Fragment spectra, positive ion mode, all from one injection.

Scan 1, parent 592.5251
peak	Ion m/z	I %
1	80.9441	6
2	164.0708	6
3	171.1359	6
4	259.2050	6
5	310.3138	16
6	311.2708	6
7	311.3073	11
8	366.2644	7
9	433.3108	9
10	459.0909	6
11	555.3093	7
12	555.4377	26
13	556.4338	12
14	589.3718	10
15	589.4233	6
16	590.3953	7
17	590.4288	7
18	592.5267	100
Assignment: Tentative composition C35H71NNaO4+. Another ion of the same compound would help confirm this. tR 9.6 min.

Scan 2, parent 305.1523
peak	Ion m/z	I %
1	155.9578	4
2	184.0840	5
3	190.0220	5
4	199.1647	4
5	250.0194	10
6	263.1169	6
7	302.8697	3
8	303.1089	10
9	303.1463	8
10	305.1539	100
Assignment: Tentative composition C16H22ClN4+. A better scan would help confirm this. tR 9.6 min.

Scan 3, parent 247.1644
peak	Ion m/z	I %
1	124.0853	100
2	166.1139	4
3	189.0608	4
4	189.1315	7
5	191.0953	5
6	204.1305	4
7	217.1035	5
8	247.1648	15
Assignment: The ion is C11H23N2O4+. A better scan would help confirm this. tR 9.6 min.

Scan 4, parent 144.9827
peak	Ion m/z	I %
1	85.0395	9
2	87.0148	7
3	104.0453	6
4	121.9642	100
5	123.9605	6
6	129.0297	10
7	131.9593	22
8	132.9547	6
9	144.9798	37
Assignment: Tentative composition C5H2N2NaS+. A better scan would help confirm this. Much of the strong signal is not assigned to this ion. tR 9.7 min.

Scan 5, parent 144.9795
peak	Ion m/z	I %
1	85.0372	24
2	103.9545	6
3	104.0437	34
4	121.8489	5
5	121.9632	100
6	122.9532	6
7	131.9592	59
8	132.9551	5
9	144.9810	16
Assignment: Reads as inorganic or metal-containing ion. A better scan would help confirm this. tR 9.7 min.

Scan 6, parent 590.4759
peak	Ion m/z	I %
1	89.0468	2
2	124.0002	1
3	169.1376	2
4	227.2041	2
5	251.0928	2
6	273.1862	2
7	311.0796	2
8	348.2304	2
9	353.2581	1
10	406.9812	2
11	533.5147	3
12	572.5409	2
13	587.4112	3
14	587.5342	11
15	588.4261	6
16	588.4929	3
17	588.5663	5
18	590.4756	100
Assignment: Tentative composition C36H64NO5+. A better scan would help confirm this. tR 9.7 min.

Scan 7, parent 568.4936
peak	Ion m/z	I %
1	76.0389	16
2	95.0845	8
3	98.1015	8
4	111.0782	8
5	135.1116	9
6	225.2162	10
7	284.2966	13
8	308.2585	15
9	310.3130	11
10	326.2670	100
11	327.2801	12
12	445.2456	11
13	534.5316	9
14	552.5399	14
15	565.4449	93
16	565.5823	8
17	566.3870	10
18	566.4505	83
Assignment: Tentative composition C34H66NO5+. tR 9.7 min.

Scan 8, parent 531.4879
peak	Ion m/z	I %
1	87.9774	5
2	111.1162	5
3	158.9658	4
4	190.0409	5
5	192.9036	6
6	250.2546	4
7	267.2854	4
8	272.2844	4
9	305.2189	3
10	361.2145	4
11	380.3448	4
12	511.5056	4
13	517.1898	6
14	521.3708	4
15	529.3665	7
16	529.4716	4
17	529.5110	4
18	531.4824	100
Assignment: Tentative composition C32H64N2NaO2+. Another ion of the same compound would help confirm this. tR 9.7 min.

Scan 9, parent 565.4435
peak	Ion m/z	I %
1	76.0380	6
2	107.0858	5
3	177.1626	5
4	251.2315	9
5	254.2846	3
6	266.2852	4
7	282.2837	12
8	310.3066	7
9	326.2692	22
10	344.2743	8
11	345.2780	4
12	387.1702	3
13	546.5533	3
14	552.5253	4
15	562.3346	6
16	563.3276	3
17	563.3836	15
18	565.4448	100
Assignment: Tentative composition C32H62NaO6+. Another ion of the same compound would help confirm this. tR 9.7 min.

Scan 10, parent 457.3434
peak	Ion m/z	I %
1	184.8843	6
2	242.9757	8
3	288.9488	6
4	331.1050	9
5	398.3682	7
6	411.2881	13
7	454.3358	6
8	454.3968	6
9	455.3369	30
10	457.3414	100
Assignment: Tentative composition C28H45N2O3+. A better scan would help confirm this. tR 9.8 min.

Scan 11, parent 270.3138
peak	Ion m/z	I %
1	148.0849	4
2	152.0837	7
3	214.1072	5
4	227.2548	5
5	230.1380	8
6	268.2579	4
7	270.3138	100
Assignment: Tentative composition C18H40N+. A better scan would help confirm this. tR 9.8 min.

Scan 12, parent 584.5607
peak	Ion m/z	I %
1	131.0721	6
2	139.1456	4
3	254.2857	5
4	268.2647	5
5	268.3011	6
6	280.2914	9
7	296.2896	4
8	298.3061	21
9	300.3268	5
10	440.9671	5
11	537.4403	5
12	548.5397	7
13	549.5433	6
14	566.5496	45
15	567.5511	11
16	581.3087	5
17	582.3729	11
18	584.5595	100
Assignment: A weak lead: Cer 36:0;O3, C36H73NO4, [M+H]+. tR 9.9 min.

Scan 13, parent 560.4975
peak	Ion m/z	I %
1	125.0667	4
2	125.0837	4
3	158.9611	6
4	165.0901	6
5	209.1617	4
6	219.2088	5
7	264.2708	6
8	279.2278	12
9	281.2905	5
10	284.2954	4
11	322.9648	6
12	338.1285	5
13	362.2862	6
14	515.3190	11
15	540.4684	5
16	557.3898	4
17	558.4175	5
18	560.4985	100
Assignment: Tentative composition C34H67NNaO3+. Another ion of the same compound would help confirm this. tR 9.9 min.

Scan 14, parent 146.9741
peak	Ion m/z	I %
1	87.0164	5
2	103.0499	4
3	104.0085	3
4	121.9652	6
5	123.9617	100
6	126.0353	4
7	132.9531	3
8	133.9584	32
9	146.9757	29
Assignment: Reads as inorganic or metal-containing ion. tR 10.2 min.

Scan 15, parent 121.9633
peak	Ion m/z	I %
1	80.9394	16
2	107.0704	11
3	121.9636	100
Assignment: Reads as inorganic or metal-containing ion. A better scan would help confirm this. tR 10.2 min.

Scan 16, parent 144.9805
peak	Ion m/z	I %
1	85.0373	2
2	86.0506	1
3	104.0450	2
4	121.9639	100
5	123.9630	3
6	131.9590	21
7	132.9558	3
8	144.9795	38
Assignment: Reads as inorganic or metal-containing ion. tR 10.2 min.

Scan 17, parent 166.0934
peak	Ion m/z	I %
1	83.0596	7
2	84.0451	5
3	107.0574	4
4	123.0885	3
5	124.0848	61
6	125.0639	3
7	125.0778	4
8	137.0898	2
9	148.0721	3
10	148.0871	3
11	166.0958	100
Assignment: Low-mass fragments fit 83.0596 C4H7N2+. Formula: undetermined. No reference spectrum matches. tR 10.2 min.

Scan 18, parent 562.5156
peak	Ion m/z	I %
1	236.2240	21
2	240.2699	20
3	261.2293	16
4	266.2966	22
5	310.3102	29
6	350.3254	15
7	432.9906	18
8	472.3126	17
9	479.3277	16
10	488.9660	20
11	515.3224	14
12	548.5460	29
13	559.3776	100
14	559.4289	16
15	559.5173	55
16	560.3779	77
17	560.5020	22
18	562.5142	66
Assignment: Tentative composition C36H68NO3+. A better scan would help confirm this. tR 10.2 min.

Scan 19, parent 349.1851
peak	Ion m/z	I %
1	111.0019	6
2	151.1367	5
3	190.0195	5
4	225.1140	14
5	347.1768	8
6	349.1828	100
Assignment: Tentative composition C18H23F2N4O+. A better scan would help confirm this. tR 10.2 min.

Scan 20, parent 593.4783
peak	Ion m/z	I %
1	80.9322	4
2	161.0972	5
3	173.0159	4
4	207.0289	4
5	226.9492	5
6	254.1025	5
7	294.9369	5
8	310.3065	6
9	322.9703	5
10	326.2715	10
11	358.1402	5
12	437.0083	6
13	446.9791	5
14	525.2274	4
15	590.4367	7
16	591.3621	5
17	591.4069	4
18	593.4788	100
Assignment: Tentative composition C36H65O6+. A better scan would help confirm this. tR 10.2 min.

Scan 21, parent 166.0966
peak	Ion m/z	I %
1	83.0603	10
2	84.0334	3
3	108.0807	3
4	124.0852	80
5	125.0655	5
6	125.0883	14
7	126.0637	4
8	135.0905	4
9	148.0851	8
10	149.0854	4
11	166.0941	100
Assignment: Neutral losses: H2O to 148.0851, C2H2O to 124.0852. Low-mass fragments fit 83.0603 C4H7N2+. Formula: undetermined. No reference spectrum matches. tR 10.3 min.

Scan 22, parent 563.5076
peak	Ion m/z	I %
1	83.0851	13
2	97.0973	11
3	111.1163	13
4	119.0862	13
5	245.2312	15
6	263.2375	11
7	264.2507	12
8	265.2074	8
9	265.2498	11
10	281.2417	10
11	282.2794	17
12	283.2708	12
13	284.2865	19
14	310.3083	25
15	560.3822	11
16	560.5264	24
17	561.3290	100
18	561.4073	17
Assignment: Low-mass fragments fit 119.0862 C9H11+, 111.1163 C8H15+, 83.0851 C6H11+. Formula: undetermined. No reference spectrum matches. tR 10.3 min.

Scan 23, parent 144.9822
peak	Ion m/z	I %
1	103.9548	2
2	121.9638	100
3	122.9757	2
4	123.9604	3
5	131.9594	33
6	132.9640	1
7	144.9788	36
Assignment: Reads as inorganic or metal-containing ion. tR 10.3 min.

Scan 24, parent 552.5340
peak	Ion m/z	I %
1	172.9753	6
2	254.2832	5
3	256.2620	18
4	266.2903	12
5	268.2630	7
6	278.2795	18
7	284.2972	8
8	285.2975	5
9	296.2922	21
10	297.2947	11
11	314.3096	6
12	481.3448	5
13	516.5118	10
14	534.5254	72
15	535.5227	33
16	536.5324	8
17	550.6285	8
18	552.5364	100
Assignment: C35H70NO3+; most likely C35H69NO3 as [M+H]+. No structure assigned. Class: Sphingolipids. tR 10.4 min.
Fragment ions: 254.2832: C17H36N+ | 256.2620: C16H34NO+ | 268.2630: C17H34NO+ | 296.2922: C19H38NO+ | 516.5118: C35H66NO+ (2 H2O lost) | 534.5254: C35H68NO2+ (H2O lost) | 552.5364: C35H70NO3+ (precursor)

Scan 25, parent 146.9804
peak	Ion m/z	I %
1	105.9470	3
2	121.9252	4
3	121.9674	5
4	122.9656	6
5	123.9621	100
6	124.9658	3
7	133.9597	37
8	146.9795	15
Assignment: Reads as inorganic or metal-containing ion. tR 10.4 min.

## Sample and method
Sample origin: Homo sapiens
Mass spectrometer: maXis
Study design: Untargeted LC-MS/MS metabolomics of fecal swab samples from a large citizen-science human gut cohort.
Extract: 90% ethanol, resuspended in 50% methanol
Material: feces
Clinical group: unhealthy (not otherwise specified)
Data set: AmericanGut3K dataset
Keywords: Fecal
